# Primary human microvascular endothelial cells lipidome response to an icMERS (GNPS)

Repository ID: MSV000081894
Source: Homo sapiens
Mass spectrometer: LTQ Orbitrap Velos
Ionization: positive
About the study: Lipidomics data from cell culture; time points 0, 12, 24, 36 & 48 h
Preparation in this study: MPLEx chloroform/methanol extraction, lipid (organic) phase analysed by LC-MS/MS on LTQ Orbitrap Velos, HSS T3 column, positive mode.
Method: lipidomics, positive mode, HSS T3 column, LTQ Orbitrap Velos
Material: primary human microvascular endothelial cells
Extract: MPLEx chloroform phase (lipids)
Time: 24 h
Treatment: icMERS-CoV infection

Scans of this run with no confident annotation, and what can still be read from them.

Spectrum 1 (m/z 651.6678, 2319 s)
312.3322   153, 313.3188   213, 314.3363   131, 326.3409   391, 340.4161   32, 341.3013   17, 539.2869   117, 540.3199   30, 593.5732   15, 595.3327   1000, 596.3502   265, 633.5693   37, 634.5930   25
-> Tentative composition C42H85N2O2+. What was isolated is the M+2 isotope of that ion.

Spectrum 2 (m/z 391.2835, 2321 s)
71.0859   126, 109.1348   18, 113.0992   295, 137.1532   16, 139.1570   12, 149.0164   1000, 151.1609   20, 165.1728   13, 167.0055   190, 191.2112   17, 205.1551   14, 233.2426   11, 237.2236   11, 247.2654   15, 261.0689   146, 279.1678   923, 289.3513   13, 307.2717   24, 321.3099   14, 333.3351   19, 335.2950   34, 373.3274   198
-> Tentative composition C24H39O4+. Much of the strong signal is not assigned to this ion.

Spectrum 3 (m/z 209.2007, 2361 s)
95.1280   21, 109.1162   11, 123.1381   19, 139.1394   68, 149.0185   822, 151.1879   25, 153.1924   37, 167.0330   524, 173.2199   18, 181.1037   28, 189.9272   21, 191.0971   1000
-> Ion formula C13H25N2+; adduct and structure open. This scan alone may not settle the call. Much of the strong signal is not assigned to this ion.

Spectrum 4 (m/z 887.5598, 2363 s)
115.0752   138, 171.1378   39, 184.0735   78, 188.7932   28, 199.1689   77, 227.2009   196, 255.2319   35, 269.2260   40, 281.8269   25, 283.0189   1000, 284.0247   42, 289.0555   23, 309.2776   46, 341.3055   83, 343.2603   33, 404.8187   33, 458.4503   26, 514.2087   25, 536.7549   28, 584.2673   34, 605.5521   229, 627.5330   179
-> Likely formula C45H85O13P ([M+Na]+, ion C45H85NaO13P+). Likely class: Glycerophospholipids. This scan alone may not settle the call.
Annotated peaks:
  m/z 115.0752 C6H11O2+
  m/z 199.1689 C12H23O2+
  m/z 227.2009 C14H27O2+
  m/z 283.0189 C6H13NaO9P+
  m/z 341.3055 C21H41O3+
  m/z 605.5521 C39H73O4+

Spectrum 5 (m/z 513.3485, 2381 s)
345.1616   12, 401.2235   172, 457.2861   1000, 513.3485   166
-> Tentative composition C32H50O3P+.
Ranked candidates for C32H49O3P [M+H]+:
  CC(C)COp1oc2c(C(C)(C)C)cc(C(C)(C)C)cc2c2cc(C(C)(C)C)cc(C(C)(C)C)c2o1: 0.12
  CCCCOp1oc2c(C(C)(C)C)cc(C(C)(C)C)cc2c2cc(C(C)(C)C)cc(C(C)(C)C)c2o1 (in silico): 0.08
  CC(C)COp1oc2c(CC(C)C)cc(CC(C)C)cc2c2cc(CC(C)C)cc(CC(C)C)c2o1: 0.04
  none of these: 0.76
Annotated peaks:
  m/z 401.2235 C24H34O3P+
  m/z 457.2861 C28H42O3P+ (C4H8 lost)
  m/z 513.3485 C32H50O3P+ precursor

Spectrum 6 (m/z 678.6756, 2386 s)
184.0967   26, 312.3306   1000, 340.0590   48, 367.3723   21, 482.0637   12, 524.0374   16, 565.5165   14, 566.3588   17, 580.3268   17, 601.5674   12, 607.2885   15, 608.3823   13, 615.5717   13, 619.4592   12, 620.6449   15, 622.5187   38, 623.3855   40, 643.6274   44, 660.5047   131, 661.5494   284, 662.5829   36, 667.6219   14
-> Tentative composition C44H88NO3+. Much of the strong signal is not assigned to this ion.

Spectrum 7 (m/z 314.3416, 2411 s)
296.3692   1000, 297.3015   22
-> Tentative composition C20H44NO+.

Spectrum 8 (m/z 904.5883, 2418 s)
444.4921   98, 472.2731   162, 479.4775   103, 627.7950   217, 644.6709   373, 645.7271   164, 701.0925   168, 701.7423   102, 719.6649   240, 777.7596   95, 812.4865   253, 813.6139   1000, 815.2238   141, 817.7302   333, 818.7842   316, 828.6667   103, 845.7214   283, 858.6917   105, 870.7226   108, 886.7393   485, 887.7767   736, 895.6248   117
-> Tentative composition C47H87NO13P+. Much of the strong signal is not assigned to this ion.
